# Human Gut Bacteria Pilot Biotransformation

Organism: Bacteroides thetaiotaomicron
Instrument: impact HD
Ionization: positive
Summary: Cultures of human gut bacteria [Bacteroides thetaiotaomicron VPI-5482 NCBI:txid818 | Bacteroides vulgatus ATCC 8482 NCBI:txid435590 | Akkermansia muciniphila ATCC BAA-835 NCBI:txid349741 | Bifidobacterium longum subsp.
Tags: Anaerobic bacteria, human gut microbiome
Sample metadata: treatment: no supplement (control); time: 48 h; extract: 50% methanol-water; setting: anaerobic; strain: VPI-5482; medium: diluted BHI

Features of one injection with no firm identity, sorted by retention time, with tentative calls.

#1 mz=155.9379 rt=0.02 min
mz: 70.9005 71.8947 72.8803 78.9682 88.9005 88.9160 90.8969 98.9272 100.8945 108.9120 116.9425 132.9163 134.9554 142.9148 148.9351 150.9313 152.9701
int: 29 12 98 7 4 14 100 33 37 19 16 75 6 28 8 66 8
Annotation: Likely inorganic or metal-containing ion.

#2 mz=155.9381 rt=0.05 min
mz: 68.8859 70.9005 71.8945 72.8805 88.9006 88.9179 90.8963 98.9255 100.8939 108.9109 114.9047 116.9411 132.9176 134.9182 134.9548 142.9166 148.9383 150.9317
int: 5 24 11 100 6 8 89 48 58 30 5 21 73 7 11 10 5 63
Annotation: Likely inorganic or metal-containing ion.

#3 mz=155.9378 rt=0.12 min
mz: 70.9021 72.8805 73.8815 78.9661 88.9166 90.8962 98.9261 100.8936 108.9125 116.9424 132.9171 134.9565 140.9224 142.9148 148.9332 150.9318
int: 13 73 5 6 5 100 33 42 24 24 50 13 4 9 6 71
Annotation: Likely inorganic or metal-containing ion.

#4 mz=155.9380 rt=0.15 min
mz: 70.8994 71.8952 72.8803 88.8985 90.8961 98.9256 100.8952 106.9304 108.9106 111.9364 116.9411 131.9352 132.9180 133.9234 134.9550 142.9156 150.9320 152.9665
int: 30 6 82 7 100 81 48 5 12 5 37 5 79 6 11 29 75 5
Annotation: Likely inorganic or metal-containing ion.

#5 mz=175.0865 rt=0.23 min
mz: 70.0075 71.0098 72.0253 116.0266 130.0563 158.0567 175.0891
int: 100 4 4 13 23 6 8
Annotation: Likely inorganic or metal-containing ion. This scan alone may not settle the call.

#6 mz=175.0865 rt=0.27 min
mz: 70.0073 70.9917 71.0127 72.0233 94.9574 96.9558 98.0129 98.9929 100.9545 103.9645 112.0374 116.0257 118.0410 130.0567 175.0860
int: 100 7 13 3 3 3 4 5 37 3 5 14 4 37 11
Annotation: Likely inorganic or metal-containing ion. This scan alone may not settle the call.

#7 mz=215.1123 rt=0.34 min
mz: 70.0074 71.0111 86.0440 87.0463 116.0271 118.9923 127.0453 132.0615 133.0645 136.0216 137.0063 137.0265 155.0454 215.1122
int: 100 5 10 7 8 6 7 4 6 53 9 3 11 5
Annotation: Likely inorganic or metal-containing ion. This scan alone may not settle the call.

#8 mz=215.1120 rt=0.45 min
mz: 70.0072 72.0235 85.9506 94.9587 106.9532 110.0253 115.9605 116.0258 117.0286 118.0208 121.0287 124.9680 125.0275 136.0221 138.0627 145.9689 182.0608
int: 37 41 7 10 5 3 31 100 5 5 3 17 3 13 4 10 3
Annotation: Likely inorganic or metal-containing ion. This scan alone may not settle the call.

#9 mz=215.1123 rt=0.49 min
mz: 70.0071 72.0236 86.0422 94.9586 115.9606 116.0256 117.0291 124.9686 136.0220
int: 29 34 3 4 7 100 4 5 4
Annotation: Likely inorganic or metal-containing ion. This scan alone may not settle the call.

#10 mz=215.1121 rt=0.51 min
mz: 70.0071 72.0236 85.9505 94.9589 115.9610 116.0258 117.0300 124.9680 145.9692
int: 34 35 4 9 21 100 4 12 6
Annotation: Likely inorganic or metal-containing ion. This scan alone may not settle the call.

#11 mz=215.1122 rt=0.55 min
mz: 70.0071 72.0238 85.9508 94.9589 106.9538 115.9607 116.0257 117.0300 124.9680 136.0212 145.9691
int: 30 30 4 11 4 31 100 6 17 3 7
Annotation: Likely inorganic or metal-containing ion. This scan alone may not settle the call.

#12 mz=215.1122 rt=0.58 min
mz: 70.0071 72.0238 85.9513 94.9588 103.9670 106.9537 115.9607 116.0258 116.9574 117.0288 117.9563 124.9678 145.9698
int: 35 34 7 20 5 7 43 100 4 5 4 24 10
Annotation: Likely inorganic or metal-containing ion. This scan alone may not settle the call.

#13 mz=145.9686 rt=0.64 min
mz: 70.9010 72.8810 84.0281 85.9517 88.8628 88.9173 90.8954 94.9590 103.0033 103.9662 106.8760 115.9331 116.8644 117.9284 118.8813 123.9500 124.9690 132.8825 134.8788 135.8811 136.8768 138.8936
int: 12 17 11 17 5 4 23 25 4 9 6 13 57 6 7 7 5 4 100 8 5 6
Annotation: Likely inorganic or metal-containing ion.

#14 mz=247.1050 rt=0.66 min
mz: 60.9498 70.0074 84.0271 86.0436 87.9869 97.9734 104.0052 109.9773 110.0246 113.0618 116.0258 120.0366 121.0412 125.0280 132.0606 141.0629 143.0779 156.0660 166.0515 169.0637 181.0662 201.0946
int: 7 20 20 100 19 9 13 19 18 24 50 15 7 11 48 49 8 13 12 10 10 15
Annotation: No confident formula. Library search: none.

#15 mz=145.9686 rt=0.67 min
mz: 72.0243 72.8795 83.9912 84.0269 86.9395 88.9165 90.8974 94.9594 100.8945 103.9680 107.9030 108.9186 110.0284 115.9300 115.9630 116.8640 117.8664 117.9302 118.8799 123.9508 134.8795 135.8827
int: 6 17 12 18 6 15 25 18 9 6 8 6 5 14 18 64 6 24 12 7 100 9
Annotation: Likely inorganic or metal-containing ion.
